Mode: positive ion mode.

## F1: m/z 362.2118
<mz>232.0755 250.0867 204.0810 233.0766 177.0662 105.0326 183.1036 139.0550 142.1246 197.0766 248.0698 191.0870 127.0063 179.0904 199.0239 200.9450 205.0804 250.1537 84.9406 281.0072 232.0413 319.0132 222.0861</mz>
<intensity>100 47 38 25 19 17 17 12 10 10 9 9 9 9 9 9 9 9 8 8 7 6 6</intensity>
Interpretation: [M+H]+ of C24H27NO2; best candidate, uncertain: Octocrylene, CCCCC(CC)COC(=O)C(C#N)=C(c1ccccc1)c1ccccc1. This ion alone may not settle the call. (p = 0.52). tR 0.6 min.
Peak assignments: 105.0326: C7H5O+; 139.0550: C11H7+; 183.1036: C13H13N+•; 204.0810: C15H10N+; 232.0755: C16H10NO+; 248.0698: C16H10NO2+; 250.0867: C16H12NO2+

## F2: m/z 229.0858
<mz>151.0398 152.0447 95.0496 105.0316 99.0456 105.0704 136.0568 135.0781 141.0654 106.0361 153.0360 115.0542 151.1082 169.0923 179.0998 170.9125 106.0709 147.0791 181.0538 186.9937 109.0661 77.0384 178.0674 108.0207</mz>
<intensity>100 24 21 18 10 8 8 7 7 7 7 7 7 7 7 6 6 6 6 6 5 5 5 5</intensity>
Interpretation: Tentatively oxybenzone, COc1ccc(C(=O)c2ccccc2)c(O)c1 or a related isomer (C14H12O3, [M+H]+). Likely class: Benzene and substituted derivatives. (p = 0.55). tR 2.2 min.
Structure candidates for C14H12O3 [M+H]+, most likely first: 13% oxybenzone, COc1ccc(C(=O)c2ccccc2)c(O)c1; 5% Salicylic acid p-tolyl ester, Cc1ccc(OC(=O)c2ccccc2O)cc1; 82% something else
Peak assignments: 77.0384: C6H5+; 95.0496: C6H7O+; 105.0704: C8H9+; 115.0542: C9H7+; 151.0398: C8H7O3+ loss of C6H6

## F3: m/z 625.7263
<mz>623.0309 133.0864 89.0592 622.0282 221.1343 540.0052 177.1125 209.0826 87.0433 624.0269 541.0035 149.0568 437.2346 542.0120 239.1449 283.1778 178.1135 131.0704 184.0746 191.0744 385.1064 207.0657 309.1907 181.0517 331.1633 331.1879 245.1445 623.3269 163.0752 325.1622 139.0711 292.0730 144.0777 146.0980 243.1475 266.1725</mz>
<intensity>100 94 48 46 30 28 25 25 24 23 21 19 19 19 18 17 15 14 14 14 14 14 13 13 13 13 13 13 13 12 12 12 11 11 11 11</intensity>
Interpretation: Fragments with one fitting formula: 133.0864 C6H13O3+, 89.0592 C4H9O2+, 87.0433 C4H7O2+. tR 4.0 min.

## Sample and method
Sample origin: Homo sapiens
Mass spectrometer: maXis
Study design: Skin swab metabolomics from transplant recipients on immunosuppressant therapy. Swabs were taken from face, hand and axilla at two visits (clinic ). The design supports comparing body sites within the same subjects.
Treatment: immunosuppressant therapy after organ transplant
Clinical group: transplant recipients, chronic illness
Time: lab visit
Extract: methanol 100%
Material: face skin swab
Method: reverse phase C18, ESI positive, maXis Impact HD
Side: Left
Study: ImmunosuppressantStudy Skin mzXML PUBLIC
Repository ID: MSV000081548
